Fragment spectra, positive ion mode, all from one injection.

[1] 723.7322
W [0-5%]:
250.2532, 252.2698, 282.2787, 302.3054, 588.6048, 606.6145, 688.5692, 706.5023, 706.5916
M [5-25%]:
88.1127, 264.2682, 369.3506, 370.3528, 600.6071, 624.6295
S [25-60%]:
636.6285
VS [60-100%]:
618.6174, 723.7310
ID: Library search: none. Tentative formulas, best first: C46H95N2O3+, score 0.30. Small ions: 88.1127 C5H14N+. Retention time: 518 s.

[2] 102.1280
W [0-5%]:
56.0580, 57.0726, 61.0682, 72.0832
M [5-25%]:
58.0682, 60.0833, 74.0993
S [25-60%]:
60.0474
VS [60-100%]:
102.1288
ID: Ion formula probably C6H16N+. Retention time: 519 s.

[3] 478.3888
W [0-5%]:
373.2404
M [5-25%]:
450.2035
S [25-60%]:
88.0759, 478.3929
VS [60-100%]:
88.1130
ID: Ion formula probably C29H52NO4+. Estimated probability 0.80. Retention time: 519 s.
Annotated peaks: 88.0759: C4H10NO+; 88.1130: C5H14N+; 478.3929: C29H52NO4+ precursor

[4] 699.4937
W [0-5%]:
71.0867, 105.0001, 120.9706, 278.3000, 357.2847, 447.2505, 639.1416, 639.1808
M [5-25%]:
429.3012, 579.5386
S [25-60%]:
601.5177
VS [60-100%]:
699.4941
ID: Ion C37H73NaO8P+, likely [M+Na]+ of C37H73O8P; structure open. Likely class: Glycerophospholipids. This scan alone may not settle the call. Estimated probability 0.81. Retention time: 537 s.
Annotated peaks: 429.3012: C20H46O7P+; 601.5177: C37H70NaO4+ (loss of H3PO4); 699.4941: C37H73NaO8P+ precursor

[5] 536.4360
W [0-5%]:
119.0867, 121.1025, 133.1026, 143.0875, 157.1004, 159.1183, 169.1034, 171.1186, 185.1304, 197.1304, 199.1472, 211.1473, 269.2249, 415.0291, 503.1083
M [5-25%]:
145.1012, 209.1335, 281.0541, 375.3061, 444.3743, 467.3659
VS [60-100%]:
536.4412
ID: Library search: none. Formula: undetermined. Small ions: 159.1183 C12H15+, 145.1012 C11H13+, 133.1026 C10H13+, 121.1025 C9H13+, 119.0867 C9H11+. Retention time: 560 s.

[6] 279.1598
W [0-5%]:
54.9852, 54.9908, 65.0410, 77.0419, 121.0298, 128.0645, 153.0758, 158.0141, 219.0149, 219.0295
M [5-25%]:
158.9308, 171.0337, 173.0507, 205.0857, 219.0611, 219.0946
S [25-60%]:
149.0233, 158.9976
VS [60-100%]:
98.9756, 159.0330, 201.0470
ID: Reads as calcium adduct ion (CaC10H27N2O4+). Estimated probability 0.73. Retention time: 659 s.

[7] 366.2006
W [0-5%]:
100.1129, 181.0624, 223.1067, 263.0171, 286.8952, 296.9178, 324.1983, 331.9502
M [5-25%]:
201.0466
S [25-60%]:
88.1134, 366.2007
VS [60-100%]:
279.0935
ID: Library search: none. Tentative formulas, best first: C22H28N3S+, score 0.25. Small ions: 88.1134 C5H14N+. Retention time: 1058 s.

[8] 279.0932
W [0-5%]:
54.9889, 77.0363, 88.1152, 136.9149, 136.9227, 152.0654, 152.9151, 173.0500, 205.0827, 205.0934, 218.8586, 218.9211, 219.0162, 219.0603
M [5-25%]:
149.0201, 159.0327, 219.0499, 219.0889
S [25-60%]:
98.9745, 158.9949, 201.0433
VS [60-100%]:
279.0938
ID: Ion formula probably C18H16OP+. This scan alone may not settle the call. Much of the strong signal is not assigned to this ion. Retention time: 1075 s.

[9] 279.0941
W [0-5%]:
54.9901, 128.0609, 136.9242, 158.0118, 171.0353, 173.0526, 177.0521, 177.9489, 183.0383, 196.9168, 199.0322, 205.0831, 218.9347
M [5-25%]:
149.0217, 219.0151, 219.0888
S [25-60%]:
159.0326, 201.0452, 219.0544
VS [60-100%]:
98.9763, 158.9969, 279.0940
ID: Ion formula C18H16OP+; adduct and structure open. Much of the strong signal is not assigned to this ion. Retention time: 1086 s.

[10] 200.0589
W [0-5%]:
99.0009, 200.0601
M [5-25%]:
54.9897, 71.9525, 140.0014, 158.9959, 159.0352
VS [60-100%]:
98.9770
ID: Reads as calcium adduct ion (CaC7H14NO3+). Estimated probability 0.58. Retention time: 1095 s.

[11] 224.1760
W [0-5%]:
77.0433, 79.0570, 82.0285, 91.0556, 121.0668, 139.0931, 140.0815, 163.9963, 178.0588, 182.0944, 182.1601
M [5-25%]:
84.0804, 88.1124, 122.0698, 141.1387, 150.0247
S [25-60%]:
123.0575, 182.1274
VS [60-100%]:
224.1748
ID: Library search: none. Formula: undetermined. Small ions: 141.1387 C8H17N2+, 91.0556 C7H7+, 88.1124 C5H14N+, 84.0804 C5H10N+, 82.0285 C4H4NO+. Retention time: 1101 s.

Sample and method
Sample origin: Homo sapiens
Run details: method: reversed-phase LC-MS, positive mode, QTOF; treatment: rest; material: plasma; clinical group: scleroderma with PAH
Data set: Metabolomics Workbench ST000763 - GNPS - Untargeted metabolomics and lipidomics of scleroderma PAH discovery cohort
